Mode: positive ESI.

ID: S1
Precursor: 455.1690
245.128 (I=353) <C14H17N2O2+>
240.082 (I=122)
239.079 (I=999) <C12H12N2NaO2+>
211.144 (I=104)
210.087 (I=44) <C9H12N3O3+>
120.081 (I=57) <C8H10N+>
70.066 (I=28)
END
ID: Tentative composition C24H24N4NaO4+. Eluted at 4.1 min.

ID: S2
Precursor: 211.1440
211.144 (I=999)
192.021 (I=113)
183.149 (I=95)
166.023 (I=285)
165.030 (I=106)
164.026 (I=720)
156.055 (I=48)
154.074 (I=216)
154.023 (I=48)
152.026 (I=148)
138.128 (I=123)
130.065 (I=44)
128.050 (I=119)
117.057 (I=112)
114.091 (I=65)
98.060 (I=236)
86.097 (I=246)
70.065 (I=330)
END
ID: The ion is C11H19N2O2+. Eluted at 5.4 min.

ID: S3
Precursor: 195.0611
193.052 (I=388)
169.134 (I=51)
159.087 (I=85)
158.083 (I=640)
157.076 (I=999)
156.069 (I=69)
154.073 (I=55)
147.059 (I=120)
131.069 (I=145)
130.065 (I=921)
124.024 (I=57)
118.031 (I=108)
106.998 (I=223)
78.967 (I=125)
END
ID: The ion is C6H15N2OS2+. This scan alone may not settle the call. Much of the strong signal is not assigned to this ion. Eluted at 4.4 min.

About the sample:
Organism or sample type: Burkholderia
MS platform: impact
Time: 48 h
Medium: LB
Extract: ethyl acetate
Strain: Burkholderia ambifaria H14274
Data set: Burkholderia trimethoprim LB
